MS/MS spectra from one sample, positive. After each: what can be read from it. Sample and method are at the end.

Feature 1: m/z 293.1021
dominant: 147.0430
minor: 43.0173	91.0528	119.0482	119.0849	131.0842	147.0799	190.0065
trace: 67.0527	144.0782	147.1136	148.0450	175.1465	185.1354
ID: Likely formula C15H16O6 ([M+H]+, ion C15H17O6+). Estimated probability 0.80. Retention 1.8 min.
Peak formulas, by exact mass: 147.0799 C10H11O+; 147.0430 C9H7O2+; 131.0842 C10H11+; 119.0849 C9H11+; 119.0482 C8H7O+; 43.0173 C2H3O+

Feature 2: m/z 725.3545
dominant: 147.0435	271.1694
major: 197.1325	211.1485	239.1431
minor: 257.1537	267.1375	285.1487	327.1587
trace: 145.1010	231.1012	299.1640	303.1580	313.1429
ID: Ion formula probably C40H53O12+. Estimated probability 0.90. Retention 1.9 min.
Peak formulas, by exact mass: 327.1587 C20H23O4+; 313.1429 C19H21O4+; 303.1580 C18H23O4+; 299.1640 C19H23O3+; 285.1487 C18H21O3+; 271.1694 C18H23O2+; 267.1375 C18H19O2+; 257.1537 C17H21O2+; 239.1431 C17H19O+; 231.1012 C14H15O3+; 211.1485 C16H19+; 197.1325 C15H17+; 147.0435 C9H7O2+; 145.1010 C11H13+

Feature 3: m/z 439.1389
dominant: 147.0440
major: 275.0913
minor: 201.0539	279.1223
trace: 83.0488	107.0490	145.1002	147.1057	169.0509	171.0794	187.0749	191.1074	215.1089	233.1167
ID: Ion formula probably C24H23O8+. Estimated probability 0.78. Retention 2.0 min.
Peak formulas, by exact mass: 275.0913 C15H15O5+; 201.0539 C12H9O3+; 187.0749 C12H11O2+; 147.0440 C9H7O2+; 107.0490 C7H7O+; 83.0488 C5H7O+

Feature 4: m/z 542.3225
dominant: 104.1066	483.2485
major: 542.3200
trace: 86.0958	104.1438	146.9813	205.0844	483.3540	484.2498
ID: Likely formula C26H50NO7P ([M+Na]+, ion C26H50NNaO7P+). Likely class: Glycerophospholipids. Estimated probability 0.96. Retention 2.3 min.
Peak formulas, by exact mass: 542.3200 C26H50NNaO7P+ precursor; 483.2485 C23H41NaO7P+; 146.9813 C2H5NaO4P+; 104.1066 C5H14NO+; 86.0958 C5H12N+

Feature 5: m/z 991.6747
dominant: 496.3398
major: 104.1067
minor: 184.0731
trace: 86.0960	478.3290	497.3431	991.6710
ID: Ion formula probably C48H101N2O14P2+. Estimated probability 0.82. Retention 2.4 min.
Peak formulas, by exact mass: 991.6710 C48H101N2O14P2+ precursor; 184.0731 C5H15NO4P+; 104.1067 C5H14NO+

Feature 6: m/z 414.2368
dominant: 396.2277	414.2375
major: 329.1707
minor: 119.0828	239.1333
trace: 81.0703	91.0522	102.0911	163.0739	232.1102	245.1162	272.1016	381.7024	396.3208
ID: Candidate ion formulas, none certain: C21H33N3NaO4+ (78% of fragment height). Retention 2.7 min.

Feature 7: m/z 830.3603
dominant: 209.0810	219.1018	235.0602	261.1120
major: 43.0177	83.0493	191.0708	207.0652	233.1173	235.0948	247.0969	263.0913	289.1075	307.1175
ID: Likely formula C21H26O8 ([2M+NH4]+, ion C42H56NO16+). This ion alone may not settle the call. Estimated probability 0.74. Retention 2.9 min.
Peak formulas, by exact mass: 307.1175 C16H19O6+; 289.1075 C16H17O5+; 263.0913 C14H15O5+; 261.1120 C15H17O4+; 247.0969 C14H15O4+; 235.0948 C13H15O4+; 235.0602 C12H11O5+; 233.1173 C14H17O3+; 219.1018 C13H15O3+; 209.0810 C11H13O4+; 207.0652 C11H11O4+; 191.0708 C11H11O3+; 83.0493 C5H7O+; 43.0177 C2H3O+

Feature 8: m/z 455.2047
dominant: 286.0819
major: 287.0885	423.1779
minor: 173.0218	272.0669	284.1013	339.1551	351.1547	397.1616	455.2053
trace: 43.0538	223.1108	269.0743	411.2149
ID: Mass differences fit CH4O to 423.1779. Small ions: 43.0538 C3H7+. Candidate ion formulas, none certain: C19H36O10P+ (86% of fragment height); C24H32NaO7+ (86% of fragment height). Retention 3.0 min.

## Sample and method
Source: Thapsia garganica
Preparation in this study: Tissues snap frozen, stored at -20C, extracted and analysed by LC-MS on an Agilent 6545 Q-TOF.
Data set: Thapsia Chemical Defense
Tags: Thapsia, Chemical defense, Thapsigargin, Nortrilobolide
